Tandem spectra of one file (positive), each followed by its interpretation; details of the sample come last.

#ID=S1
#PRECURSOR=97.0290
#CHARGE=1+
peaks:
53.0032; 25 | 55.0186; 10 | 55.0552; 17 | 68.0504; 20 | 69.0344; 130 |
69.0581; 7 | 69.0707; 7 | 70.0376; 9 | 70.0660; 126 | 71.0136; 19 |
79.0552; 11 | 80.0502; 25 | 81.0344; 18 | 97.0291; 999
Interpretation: Losses from the precursor: CO to 69.0344. Low-mass fragments fit 81.0344 C5H5O+, 71.0136 C3H3O2+, 69.0344 C4H5O+. tR 5.9 min.

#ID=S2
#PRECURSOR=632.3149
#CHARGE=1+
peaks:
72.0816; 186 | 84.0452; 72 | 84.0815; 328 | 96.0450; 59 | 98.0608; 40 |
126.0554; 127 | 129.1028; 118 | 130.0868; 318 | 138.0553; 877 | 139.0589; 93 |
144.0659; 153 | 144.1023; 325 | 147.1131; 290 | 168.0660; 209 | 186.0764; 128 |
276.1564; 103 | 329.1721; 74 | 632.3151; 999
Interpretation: Assigned ions: 138.0553 C7H8NO2+, 84.0815 C5H10N+. Ion C27H46N5O12+, likely [M+H]+ of C27H45N5O12; structure open. Likely class: Carboxylic acids and derivatives. tR 5.9 min.

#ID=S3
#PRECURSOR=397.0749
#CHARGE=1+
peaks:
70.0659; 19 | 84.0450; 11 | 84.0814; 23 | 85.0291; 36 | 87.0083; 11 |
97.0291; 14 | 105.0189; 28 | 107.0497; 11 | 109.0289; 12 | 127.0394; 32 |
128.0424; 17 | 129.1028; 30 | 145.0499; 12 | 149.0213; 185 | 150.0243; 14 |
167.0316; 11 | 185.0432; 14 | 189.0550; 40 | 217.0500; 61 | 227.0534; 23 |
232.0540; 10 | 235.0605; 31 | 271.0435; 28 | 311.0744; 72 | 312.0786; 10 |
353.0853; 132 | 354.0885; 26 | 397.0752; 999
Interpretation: Losses from the precursor: CO2 to 353.0853, C3H2O3 to 311.0744. Low-mass fragments fit 129.1028 C6H13N2O+, 127.0394 C6H7O3+, 85.0291 C4H5O2+. tR 5.9 min.

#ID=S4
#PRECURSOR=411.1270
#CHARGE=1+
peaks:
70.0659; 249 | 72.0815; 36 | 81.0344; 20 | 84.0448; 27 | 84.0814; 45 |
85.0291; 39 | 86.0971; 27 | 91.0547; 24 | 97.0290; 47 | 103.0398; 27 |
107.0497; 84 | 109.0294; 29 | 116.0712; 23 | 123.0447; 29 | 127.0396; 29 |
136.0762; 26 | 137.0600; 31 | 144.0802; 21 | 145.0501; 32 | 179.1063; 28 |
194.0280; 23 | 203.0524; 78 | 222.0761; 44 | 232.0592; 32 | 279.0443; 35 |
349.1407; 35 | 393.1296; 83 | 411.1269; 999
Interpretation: Low-mass fragments fit 107.0497 C7H7O+, 97.0290 C5H5O2+, 70.0659 C4H8N+. tR 5.9 min.

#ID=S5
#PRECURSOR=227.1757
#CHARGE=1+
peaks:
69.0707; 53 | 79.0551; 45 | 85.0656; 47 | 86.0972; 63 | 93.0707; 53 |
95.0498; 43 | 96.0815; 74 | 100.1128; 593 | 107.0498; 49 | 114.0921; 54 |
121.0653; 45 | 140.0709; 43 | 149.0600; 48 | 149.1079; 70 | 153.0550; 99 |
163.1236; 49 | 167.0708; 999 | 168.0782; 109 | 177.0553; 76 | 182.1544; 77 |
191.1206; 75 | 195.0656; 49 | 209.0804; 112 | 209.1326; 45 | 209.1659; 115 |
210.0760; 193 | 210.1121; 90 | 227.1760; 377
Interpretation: Peaks explained: 209.1659 C12H21N2O+, 100.1128 C6H14N+. Best ion formula, uncertain: C12H23N2O2+. Much of the strong signal is not assigned to this ion. tR 5.9 min.

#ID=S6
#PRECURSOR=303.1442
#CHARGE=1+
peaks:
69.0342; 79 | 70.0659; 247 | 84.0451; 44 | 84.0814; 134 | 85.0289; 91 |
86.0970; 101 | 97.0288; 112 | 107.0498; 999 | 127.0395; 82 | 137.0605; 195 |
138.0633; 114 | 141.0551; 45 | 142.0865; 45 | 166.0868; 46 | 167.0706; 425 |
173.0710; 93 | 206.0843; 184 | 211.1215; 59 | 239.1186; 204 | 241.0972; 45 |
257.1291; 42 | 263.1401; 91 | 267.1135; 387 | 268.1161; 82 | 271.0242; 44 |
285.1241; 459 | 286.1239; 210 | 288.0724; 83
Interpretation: Low-mass fragments fit 137.0605 C8H9O2+, 107.0498 C7H7O+, 70.0659 C4H8N+. tR 5.9 min.

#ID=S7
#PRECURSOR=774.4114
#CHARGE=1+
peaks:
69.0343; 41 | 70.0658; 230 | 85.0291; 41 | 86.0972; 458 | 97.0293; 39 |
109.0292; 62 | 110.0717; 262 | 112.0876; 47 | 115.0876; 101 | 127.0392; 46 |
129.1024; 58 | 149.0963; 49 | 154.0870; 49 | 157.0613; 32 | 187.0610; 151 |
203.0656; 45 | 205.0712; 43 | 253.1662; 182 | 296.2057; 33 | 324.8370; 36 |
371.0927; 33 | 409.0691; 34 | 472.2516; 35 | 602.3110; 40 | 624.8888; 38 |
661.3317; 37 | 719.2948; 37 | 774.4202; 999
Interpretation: Low-mass fragments fit 110.0717 C5H8N3+, 86.0972 C5H12N+, 70.0658 C4H8N+. tR 5.9 min.

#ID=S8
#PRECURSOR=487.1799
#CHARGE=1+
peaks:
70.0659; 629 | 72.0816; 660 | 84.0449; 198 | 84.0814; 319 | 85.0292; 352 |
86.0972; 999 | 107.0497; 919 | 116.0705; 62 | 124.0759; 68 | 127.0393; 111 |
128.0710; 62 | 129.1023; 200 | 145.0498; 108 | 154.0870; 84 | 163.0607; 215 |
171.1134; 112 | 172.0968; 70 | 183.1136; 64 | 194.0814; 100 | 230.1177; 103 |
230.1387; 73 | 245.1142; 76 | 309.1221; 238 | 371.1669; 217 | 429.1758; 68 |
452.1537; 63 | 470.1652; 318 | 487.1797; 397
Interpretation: Low-mass fragments fit 107.0497 C7H7O+, 86.0972 C5H12N+, 72.0816 C4H10N+. tR 5.9 min.

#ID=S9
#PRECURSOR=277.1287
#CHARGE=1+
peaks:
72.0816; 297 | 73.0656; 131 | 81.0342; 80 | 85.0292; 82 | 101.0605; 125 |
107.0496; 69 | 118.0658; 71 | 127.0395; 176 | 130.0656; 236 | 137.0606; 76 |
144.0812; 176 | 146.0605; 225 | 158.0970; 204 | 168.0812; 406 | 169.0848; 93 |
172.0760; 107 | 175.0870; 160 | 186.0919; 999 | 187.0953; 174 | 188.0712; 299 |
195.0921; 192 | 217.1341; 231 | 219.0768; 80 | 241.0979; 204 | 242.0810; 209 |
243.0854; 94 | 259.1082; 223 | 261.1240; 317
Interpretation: Low-mass fragments fit 146.0605 C9H8NO+, 130.0656 C9H8N+, 72.0816 C4H10N+. tR 5.9 min.

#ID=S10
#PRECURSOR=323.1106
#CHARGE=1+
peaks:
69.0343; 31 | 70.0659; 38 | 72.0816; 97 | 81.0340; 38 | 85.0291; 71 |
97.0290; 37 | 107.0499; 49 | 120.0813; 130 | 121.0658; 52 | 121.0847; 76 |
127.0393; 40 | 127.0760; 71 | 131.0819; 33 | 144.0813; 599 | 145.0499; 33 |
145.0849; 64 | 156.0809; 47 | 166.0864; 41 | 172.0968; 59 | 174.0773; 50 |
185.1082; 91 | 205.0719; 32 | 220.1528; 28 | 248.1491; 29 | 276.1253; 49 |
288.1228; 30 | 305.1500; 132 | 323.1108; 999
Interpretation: Candidate ion formulas, none certain: C12H15N6O5+ (score 0.30, explains 71%). Low-mass fragments fit 144.0813 C10H10N+, 120.0813 C8H10N+, 72.0816 C4H10N+. tR 5.9 min.

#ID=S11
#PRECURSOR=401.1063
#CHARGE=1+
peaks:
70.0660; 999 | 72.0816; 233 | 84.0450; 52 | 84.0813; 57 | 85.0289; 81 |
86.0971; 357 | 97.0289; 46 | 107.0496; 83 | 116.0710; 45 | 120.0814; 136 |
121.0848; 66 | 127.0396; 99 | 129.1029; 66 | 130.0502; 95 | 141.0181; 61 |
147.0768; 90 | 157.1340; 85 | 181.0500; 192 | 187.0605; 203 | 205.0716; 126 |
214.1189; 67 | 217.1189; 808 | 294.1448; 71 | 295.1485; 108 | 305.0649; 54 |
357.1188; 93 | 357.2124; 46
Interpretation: Candidate ion formulas, none certain: C13H17N6O9+ (score 0.11, explains 83%). Low-mass fragments fit 86.0971 C5H12N+, 72.0816 C4H10N+, 70.0660 C4H8N+. tR 5.9 min.

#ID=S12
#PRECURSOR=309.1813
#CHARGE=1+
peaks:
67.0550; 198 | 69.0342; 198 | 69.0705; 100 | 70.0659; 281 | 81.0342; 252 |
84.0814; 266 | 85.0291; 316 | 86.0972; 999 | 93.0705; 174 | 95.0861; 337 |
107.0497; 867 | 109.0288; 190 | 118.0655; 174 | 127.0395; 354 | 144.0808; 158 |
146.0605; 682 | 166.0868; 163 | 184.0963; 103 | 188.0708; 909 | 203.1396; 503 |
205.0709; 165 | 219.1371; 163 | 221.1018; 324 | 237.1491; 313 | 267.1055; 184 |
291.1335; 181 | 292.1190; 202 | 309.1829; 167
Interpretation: Assigned ions: 146.0605 C9H8NO+, 107.0497 C7H7O+, 86.0972 C5H12N+. Best ion formula, uncertain: C16H25N2O4+. tR 6.0 min.

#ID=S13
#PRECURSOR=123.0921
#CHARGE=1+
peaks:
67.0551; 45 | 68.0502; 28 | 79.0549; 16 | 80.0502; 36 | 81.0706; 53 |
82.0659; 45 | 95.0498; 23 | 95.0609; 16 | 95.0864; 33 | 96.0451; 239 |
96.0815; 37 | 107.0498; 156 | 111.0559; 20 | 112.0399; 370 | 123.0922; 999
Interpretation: Best ion formula, uncertain: C7H11N2+. This spectrum alone may not be enough to confirm it. tR 6.0 min.

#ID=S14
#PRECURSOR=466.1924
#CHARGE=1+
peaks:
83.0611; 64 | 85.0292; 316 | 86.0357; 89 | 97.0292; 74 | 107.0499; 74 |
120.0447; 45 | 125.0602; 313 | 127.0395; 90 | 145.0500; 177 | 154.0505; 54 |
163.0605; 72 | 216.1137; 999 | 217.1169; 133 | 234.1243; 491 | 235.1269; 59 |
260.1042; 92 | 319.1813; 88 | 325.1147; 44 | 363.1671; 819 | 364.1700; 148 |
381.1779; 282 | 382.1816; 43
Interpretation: Assigned ions: 381.1779 C16H29O10+, 363.1671 C16H27O9+, 125.0602 C7H9O2+, 85.0292 C4H5O2+. Ion C19H32NO12+, likely [M+NH4]+ of C19H28O12; structure open. tR 6.0 min.
Ranked candidates for C19H28O12 [M+NH4]+: COc1ccc(OC2OC(CO)C(OC3OC(CO)C(O)C(O)C3O)C(O)C2O)cc1 9%; COc1ccccc1OC1OC(COC2OC(CO)C(O)C(O)C2O)C(O)C(O)C1O 3%; none of these 88%

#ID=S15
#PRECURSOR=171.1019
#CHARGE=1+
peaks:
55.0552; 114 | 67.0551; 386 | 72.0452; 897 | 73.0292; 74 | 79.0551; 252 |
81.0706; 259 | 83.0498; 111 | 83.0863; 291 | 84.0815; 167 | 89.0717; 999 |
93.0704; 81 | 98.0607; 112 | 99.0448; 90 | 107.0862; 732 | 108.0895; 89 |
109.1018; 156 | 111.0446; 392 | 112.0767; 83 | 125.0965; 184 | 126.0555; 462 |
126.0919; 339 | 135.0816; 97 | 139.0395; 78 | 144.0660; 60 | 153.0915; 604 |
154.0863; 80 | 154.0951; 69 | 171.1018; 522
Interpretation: Losses from the precursor: H2O to 153.0915, CH2O2 to 125.0965, CH2O2 + H2O to 107.0862. Low-mass fragments fit 126.0555 C6H8NO2+, 111.0446 C6H7O2+, 107.0862 C8H11+. tR 6.0 min.

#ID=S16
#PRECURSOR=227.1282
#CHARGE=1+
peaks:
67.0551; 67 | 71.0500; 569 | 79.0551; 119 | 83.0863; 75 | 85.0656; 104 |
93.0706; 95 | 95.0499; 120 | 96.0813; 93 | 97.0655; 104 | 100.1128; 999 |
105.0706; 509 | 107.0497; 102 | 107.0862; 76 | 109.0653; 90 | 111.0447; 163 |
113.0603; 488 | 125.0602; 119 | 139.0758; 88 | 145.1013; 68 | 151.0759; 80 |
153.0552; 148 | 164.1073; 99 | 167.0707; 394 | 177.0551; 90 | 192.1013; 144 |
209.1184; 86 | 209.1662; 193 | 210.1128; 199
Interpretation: Fragment formulas: 105.0706 C8H9+, 71.0500 C4H7O+. Ion C12H19O4+, likely [M+H]+ of C12H18O4; structure open. tR 6.0 min.

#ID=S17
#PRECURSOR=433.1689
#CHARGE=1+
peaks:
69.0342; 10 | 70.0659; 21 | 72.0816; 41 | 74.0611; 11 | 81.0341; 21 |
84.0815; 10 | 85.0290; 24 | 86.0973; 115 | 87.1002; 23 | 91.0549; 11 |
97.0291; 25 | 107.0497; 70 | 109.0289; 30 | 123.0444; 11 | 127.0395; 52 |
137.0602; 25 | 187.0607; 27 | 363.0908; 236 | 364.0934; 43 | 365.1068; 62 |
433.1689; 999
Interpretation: Losses from the precursor: C5H8 to 365.1068. Low-mass fragments fit 127.0395 C6H7O3+, 107.0497 C7H7O+, 86.0973 C5H12N+. tR 6.0 min.

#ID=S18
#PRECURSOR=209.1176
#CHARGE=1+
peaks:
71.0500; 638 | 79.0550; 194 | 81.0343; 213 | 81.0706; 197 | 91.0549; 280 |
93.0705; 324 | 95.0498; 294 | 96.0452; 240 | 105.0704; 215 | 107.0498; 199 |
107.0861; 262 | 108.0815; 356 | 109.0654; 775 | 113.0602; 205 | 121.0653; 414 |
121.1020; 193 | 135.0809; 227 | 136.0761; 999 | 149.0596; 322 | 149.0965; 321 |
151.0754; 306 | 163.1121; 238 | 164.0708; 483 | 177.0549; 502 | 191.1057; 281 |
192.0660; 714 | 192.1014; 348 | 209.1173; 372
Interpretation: Fragment formulas: 121.0653 C8H9O+, 109.0654 C7H9O+, 93.0705 C7H9+, 71.0500 C4H7O+. Ion formula C12H17O3+; adduct and structure open. tR 6.0 min.

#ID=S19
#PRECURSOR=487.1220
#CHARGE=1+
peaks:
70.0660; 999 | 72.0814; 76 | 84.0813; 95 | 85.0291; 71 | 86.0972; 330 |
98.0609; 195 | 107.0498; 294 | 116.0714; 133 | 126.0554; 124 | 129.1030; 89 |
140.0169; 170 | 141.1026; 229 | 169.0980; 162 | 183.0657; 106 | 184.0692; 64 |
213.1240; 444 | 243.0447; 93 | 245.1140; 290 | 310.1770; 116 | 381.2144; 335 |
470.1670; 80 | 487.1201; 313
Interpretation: Low-mass fragments fit 107.0498 C7H7O+, 86.0972 C5H12N+, 70.0660 C4H8N+. tR 6.0 min.

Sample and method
Source: Cyrtopodium glutiniferum
MS platform: Q Exactive Plus
Study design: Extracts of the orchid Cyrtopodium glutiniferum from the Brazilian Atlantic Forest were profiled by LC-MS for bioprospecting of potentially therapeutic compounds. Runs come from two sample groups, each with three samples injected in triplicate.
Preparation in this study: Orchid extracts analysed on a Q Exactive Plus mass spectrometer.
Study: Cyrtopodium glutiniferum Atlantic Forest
